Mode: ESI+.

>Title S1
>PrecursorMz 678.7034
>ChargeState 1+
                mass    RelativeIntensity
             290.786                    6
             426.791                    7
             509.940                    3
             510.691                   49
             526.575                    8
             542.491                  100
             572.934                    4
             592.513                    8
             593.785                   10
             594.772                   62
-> Likely inorganic or metal-containing ion. tR 11.5 min. Collision energy 35.

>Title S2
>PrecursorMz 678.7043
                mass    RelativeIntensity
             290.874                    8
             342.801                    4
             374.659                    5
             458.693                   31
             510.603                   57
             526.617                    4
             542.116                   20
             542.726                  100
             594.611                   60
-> Likely inorganic or metal-containing ion. tR 11.5 min. Collision energy 35.

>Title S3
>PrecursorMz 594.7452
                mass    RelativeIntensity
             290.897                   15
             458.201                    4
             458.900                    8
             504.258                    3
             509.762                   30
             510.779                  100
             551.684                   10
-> Likely inorganic or metal-containing ion. tR 11.6 min. Collision energy 35.

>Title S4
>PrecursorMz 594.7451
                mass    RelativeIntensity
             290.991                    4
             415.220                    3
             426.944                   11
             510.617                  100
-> Likely inorganic or metal-containing ion. tR 11.6 min. Collision energy 35.

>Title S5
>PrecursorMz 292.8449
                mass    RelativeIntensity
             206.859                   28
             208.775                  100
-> Likely inorganic or metal-containing ion. tR 11.6 min. Collision energy 35.

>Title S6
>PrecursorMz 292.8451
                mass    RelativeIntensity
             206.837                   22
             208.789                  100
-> Likely inorganic or metal-containing ion. tR 11.7 min. Collision energy 35.

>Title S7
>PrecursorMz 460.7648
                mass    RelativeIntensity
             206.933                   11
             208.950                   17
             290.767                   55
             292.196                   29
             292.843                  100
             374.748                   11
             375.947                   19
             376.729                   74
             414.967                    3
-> Likely inorganic or metal-containing ion. The spectrum may be mixed. tR 11.7 min. Collision energy 35.

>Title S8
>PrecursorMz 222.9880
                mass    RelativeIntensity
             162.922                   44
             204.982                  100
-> Likely inorganic or metal-containing ion. tR 11.7 min. Collision energy 35.

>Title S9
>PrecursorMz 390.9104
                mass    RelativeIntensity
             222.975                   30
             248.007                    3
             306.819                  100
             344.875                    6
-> Likely inorganic or metal-containing ion. tR 11.7 min. Collision energy 35.

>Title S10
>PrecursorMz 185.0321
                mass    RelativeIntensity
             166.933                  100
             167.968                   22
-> Likely inorganic or metal-containing ion. The spectrum may be mixed. tR 11.8 min. Collision energy 35.

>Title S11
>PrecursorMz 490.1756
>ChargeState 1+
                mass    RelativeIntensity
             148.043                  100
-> Ranked ion formulas (unconfirmed): C21H34NO8P2+ (82% of fragment height). If right, neutral C21H33NO8P2, [M+H]+. tR 12.0 min. Collision energy 35.

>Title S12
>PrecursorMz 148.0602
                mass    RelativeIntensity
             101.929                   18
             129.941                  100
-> Best ion formula, uncertain: C5H10NO4+. Much of the strong signal is not assigned to this ion. tR 12.0 min. Collision energy 35.

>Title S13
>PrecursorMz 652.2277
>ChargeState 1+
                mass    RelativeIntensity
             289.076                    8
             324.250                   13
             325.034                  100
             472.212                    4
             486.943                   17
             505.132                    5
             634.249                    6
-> Ranked ion formulas (unconfirmed): C36H34N3O9+ (66% of fragment height). tR 12.0 min. Collision energy 35.

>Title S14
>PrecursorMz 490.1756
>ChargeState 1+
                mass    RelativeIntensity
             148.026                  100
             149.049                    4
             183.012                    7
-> Unknown. tR 12.0 min. Collision energy 35.

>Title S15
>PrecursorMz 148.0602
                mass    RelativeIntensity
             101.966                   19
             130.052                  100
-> Best ion formula, uncertain: C5H10NO4+. tR 12.0 min. Collision energy 35.

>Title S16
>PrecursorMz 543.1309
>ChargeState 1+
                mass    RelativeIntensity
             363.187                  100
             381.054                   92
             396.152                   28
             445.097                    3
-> Ranked ion formulas (unconfirmed): C17H28N4O14P+ (85% of fragment height). tR 12.0 min. Collision energy 35.

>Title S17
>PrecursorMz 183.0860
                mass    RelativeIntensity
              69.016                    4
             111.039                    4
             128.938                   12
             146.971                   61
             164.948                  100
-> Composition C6H15O6+; not identified further. This scan alone may not settle the call. Much of the strong signal is not assigned to this ion. The spectrum may be mixed. tR 12.1 min. Collision energy 35.

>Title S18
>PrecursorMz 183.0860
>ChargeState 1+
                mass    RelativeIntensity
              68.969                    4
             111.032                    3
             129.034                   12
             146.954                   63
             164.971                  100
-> Composition C6H15O6+; not identified further. This scan alone may not settle the call. Much of the strong signal is not assigned to this ion. The spectrum may be mixed. tR 12.2 min. Collision energy 35.

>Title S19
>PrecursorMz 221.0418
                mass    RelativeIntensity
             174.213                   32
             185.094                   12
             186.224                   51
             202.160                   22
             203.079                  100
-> Best ion formula, uncertain: C6H14KO6+. Another ion of the same compound would help confirm this. Much of the strong signal is not assigned to this ion. tR 12.2 min. Collision energy 35.

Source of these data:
Listed for the study as a whole: Petroselinum crispum, blank sample
Instrument: LTQ-FT (Thermo Fisher Scientific)
This injection: tissue: shoot; cultivar: Paramount; organism: Petroselinum crispum
Project: LC-MS analysis of parsley
Repository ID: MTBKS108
